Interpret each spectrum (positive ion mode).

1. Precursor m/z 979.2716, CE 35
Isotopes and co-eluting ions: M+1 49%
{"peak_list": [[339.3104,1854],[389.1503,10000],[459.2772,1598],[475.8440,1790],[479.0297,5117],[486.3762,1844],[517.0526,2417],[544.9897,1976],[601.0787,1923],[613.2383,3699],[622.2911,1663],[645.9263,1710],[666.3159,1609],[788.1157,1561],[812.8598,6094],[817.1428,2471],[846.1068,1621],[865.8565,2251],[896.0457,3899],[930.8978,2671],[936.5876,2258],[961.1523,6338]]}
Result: Best ion formula, uncertain: C44H51O25+. A better scan would help confirm this. Much of the strong signal is not assigned to this ion. Retention 1357 s.

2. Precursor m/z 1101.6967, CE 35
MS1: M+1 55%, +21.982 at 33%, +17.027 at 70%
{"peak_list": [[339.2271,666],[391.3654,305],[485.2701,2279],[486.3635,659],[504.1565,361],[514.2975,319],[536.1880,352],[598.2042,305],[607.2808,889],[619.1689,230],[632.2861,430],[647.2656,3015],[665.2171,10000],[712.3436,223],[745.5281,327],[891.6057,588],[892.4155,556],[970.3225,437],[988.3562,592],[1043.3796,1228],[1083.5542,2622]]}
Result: [M+H]+ of C60H92N8O11; a weak lead is Aureobasidin A, CCC(C)C1NC(=O)C2CCCN2C(=O)C(Cc2ccccc2)N(C)C(=O)C(Cc2ccccc2)NC(=O)C(C(C)C)N(C)C(=O)C(C(C)CC)OC(=O)C(C(C)(C)O)N(C)C(=O)C(CC(C)C)NC(=O)C(C(C)C)N(C)C1=O or something close to it. Retention 1350 s.
Annotated peaks: m/z 665.2171 C31H33N6O11+
Possible structures for C60H92N8O11 [M+H]+ (probability): Aureobasidin A, CCC(C)C1NC(=O)C2CCCN2C(=O)C(Cc2ccccc2)N(C)C(=O)C(Cc2ccccc2)NC(=O)C(C(C)C)N(C)C(=O)C(C(C)CC)OC(=O)C(C(C)(C)O)N(C)C(=O)C(CC(C)C)NC(=O)C(C(C)C)N(C)C1=O, p=56%; not listed, p=44%

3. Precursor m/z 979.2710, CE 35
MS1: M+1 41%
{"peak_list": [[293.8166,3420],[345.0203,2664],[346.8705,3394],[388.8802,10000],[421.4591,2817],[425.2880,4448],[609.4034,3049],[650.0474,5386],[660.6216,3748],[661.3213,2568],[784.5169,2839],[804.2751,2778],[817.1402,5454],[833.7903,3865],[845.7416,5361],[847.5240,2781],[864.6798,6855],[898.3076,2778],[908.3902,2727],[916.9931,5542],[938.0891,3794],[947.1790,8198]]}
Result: Best ion formula, uncertain: C44H51O25+. A better scan would help confirm this. Much of the strong signal is not assigned to this ion. Retention 1347 s.

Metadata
Source given for the study: Spinacia oleracea
Mass spectrometer: LTQ-FT (Thermo Fisher Scientific)
Sample: treatment: no film; tissue: leaf; organism: Spinacia oleracea; cultivar: Wasesaradaakari
Repository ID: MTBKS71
